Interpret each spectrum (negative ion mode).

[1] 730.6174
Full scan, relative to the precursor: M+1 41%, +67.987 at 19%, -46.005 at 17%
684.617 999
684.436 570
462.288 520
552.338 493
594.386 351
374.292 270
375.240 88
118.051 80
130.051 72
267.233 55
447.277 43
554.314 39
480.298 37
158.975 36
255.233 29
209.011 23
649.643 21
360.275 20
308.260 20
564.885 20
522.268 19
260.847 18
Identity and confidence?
Best ion formula, uncertain: C42H84NO8-. This ion alone may not settle the call. Some main peaks are unassigned, so the spectrum may be mixed. Retention 548 s. Collision energy 35.

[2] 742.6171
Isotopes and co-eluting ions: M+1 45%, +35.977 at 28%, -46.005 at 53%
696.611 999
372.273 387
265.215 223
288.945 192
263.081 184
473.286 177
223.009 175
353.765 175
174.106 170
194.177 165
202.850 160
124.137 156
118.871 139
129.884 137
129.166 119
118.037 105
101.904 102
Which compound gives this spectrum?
Best ion formula, uncertain: C43H84NO8-. Retention 549 s. Collision energy 35.

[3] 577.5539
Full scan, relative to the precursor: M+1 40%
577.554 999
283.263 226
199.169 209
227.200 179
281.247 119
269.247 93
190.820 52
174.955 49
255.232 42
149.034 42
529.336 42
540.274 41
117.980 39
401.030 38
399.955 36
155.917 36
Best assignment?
Candidate ion formulas, none certain: C38H73O3- 0.78. If right, neutral C38H74O3, [M-H]-. If C38H73O3-: main product ions: 283.263 C18H35O2-, 281.247 C18H33O2-, 269.247 C17H33O2-, 255.232 C16H31O2-, 227.200 C14H27O2-, 199.169 C12H23O2-. Retention 545 s. Collision energy 35.

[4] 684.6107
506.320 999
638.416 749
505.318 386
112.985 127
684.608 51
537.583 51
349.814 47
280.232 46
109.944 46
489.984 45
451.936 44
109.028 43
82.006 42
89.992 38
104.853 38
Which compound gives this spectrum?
Best ion formula, uncertain: C41H82NO6-. A better scan would help confirm this. Some main peaks are unassigned, so the spectrum may be mixed. The spectrum may be mixed. Retention 549 s. Collision energy 35.

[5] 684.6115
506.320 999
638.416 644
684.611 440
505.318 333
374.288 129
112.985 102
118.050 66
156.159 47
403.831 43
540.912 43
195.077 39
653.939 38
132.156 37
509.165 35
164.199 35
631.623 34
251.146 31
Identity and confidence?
Best ion formula, uncertain: C41H82NO6-. Some main peaks are unassigned, so the spectrum may be mixed. The spectrum may be mixed. Retention 546 s. Collision energy 35.

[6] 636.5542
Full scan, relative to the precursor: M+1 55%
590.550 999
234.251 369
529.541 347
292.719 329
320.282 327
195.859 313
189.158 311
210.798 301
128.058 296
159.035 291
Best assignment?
Best ion formula, uncertain: C39H74NO5-. Some main peaks are unassigned, so the spectrum may be mixed. Retention 546 s. Collision energy 35.

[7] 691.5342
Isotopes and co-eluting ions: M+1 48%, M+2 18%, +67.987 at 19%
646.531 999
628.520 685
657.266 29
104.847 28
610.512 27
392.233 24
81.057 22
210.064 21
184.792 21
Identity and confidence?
Reads as inorganic or metal-containing ion. A better scan would help confirm this. Confidence 0.78. Retention 550 s. Collision energy 35.

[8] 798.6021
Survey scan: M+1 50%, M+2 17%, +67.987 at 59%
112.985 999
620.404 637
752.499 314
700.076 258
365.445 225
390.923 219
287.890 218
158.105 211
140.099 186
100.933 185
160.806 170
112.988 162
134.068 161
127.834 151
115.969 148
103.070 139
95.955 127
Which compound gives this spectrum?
Best ion formula, uncertain: C43H83F3NO8-. This ion alone may not settle the call. Some main peaks are unassigned, so the spectrum may be mixed. Retention 549 s. Collision energy 35.

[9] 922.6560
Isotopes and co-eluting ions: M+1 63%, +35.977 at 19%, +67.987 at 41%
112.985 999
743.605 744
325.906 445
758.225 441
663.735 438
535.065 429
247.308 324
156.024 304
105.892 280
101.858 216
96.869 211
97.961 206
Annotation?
Best ion formula, uncertain: C52H93NO10P-. A better scan would help confirm this. Some main peaks are unassigned, so the spectrum may be mixed. Retention 549 s. Collision energy 35.

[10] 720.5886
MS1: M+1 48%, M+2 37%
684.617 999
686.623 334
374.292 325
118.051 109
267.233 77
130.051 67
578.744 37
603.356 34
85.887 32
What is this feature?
Best ion formula, uncertain: C41H83ClNO6-. This ion alone may not settle the call. Confidence 0.73. Retention 545 s. Collision energy 35.
Peak assignments: 118.051: C4H8NO3-; 130.051: C5H8NO3-; 267.233: C17H31O2-; 374.292: C20H40NO5-; 684.617: C41H82NO6- (loss of HCl)

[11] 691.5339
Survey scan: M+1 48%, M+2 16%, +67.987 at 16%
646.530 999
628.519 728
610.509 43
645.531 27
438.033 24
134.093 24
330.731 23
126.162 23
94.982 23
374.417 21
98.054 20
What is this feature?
Reads as inorganic or metal-containing ion. A better scan would help confirm this. Confidence 0.78. Retention 547 s. Collision energy 35.

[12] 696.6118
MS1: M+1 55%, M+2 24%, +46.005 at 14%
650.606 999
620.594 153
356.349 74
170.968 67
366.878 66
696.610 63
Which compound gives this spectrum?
Best ion formula, uncertain: C42H82NO6-. Confidence 0.85. Retention 551 s. Collision energy 35.
Peak assignments: 356.349: C22H46NO2-; 620.594: C40H78NO3- (loss of C2H4O3); 650.606: C41H80NO4- (loss of CH2O2); 696.610: precursor

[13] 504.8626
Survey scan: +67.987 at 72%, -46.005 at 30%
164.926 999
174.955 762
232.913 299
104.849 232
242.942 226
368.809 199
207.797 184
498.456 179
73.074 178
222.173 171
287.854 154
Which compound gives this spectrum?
Reads as inorganic or metal-containing ion. A better scan would help confirm this. Confidence 0.78. Retention 551 s. Collision energy 35.

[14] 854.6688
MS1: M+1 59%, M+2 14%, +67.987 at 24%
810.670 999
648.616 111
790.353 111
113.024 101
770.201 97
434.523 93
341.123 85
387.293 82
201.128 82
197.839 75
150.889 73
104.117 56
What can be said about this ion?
The ion is C49H92NO10-. A better scan would help confirm this. Retention 550 s. Collision energy 35.

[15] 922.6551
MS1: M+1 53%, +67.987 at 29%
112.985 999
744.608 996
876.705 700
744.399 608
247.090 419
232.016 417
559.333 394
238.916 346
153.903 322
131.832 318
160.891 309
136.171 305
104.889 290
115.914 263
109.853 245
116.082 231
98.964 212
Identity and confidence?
Best ion formula, uncertain: C52H93NO10P-. A better scan would help confirm this. Some main peaks are unassigned, so the spectrum may be mixed. Retention 553 s. Collision energy 35.

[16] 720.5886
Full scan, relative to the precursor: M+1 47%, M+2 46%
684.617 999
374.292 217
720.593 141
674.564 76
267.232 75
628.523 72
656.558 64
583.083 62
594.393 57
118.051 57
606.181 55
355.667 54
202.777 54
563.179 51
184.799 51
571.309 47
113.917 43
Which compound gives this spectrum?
A weak lead: Cer 41:0;O5, C41H83NO6, [M+Cl]-. Confidence 0.69. Retention 549 s. Collision energy 35.
Peak assignments: 118.051: C4H8NO3-; 267.232: C17H31O2-; 374.292: C20H40NO5-; 684.617: C41H82NO6- (loss of HCl); 720.593: precursor

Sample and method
Species: Homo sapiens
Instrument: Obitrap ID-X Tribrid
Study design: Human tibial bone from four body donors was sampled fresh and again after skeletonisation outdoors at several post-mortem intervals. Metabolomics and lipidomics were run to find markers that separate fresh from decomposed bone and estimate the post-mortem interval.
Time: 219 days post-mortem
Clinical group: deceased body donor
Material: tibial bone
Decomposition stage: Skeletonised
Method: HILIC, negative ESI, metabolomics
Dataset: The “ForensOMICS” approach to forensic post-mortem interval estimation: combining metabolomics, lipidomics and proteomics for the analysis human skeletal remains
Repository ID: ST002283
